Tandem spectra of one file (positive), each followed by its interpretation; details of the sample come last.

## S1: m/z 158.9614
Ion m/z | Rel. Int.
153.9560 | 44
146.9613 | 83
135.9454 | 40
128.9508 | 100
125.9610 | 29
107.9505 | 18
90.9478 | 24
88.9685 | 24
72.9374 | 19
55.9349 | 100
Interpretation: Likely inorganic or metal-containing ion. Eluted at 126 s.

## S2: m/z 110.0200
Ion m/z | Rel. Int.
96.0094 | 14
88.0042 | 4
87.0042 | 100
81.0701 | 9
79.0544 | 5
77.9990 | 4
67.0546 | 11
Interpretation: Unknown. Eluted at 126 s.

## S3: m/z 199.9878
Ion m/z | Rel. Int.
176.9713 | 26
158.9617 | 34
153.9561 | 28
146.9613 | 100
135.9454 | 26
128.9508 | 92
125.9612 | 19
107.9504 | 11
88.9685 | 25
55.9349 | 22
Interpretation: Likely inorganic or metal-containing ion. Eluted at 127 s.

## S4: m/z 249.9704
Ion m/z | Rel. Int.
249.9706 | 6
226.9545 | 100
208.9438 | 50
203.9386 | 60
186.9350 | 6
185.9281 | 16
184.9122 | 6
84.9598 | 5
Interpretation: Likely inorganic or metal-containing ion. Eluted at 128 s.

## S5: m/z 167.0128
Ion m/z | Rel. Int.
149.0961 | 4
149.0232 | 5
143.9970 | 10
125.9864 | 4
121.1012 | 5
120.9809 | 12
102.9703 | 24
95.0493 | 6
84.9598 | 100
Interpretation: Likely inorganic or metal-containing ion. Eluted at 130 s.

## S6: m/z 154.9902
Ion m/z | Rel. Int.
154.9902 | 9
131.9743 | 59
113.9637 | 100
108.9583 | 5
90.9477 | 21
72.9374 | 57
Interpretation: Likely inorganic or metal-containing ion. Eluted at 135 s.

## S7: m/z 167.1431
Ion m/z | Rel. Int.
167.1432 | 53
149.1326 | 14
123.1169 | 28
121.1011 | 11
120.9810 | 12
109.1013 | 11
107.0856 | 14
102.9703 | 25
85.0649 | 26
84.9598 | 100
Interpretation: Composition C11H19O+; not identified further. Eluted at 135 s.

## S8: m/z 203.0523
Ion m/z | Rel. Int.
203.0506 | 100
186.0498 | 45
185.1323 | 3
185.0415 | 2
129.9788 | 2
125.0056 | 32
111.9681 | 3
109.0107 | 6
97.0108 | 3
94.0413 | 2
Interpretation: Losses from the precursor: C6H6 to 125.0056. Tentative formulas, best first: C12H11OS+, score 0.91. The first would be C12H10OS as [M+H]+. Assuming C12H11OS+: main product ions: 185.0415 C12H9S+, 125.0056 C6H5OS+, 109.0107 C6H5S+, 97.0108 C5H5S+. Eluted at 135 s.

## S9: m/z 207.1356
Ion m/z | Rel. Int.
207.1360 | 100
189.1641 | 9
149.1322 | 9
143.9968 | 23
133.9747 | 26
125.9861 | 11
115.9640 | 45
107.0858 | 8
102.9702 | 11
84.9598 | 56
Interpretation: Best ion formula, uncertain: C11H20NaO2+. Another ion of the same compound would help confirm this. Some main peaks are unassigned, so the spectrum may be mixed. Eluted at 136 s.

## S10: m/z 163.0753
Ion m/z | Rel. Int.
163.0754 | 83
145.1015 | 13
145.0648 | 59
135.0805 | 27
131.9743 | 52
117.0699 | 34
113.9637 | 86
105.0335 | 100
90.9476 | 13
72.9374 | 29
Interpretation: Best ion formula, uncertain: C10H11O2+. Eluted at 136 s.
Candidates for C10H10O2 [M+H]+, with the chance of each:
Benzoylacetone, CC(=O)CC(=O)c1ccccc1 24%
none of these 76%
Assigned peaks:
m/z 105.0335 C7H5O+ loss of C3H6O
m/z 117.0699 C9H9+ loss of CH2O2
m/z 135.0805 C9H11O+ loss of CO
m/z 145.0648 C10H9O+ loss of H2O
m/z 163.0754 C10H11O2+ precursor

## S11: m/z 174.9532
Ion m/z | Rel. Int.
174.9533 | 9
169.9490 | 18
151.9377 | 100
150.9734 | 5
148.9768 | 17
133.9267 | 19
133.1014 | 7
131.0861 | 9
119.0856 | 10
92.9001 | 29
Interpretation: Likely inorganic or metal-containing ion. Eluted at 136 s.

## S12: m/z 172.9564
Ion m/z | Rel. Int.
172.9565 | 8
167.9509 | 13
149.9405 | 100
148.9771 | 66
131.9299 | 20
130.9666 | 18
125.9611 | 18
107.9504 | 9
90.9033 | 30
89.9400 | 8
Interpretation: Likely inorganic or metal-containing ion. Eluted at 137 s.

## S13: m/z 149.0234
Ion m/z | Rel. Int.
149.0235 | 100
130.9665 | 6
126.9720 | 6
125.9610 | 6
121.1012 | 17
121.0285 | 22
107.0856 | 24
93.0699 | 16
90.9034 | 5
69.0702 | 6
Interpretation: Composition C8H5O3+; not identified further. A better scan would help confirm this. Eluted at 138 s.

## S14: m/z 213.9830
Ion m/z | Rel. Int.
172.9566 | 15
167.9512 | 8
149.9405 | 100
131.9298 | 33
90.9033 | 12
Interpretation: Likely inorganic or metal-containing ion. Eluted at 138 s.

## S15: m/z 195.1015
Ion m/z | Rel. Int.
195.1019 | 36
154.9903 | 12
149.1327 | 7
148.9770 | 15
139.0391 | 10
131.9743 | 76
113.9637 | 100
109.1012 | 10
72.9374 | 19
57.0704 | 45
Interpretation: C11H15O3+; most likely C11H14O3 as [M+H]+. No structure assigned. Some main peaks are unassigned, so the spectrum may be mixed. Eluted at 139 s.

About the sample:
Acquired on: Q Exactive
Study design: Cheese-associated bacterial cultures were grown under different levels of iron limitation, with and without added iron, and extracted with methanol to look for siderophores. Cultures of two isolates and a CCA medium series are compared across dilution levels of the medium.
Run details: run type: blank
Project: Cheese culture extracts 20190516
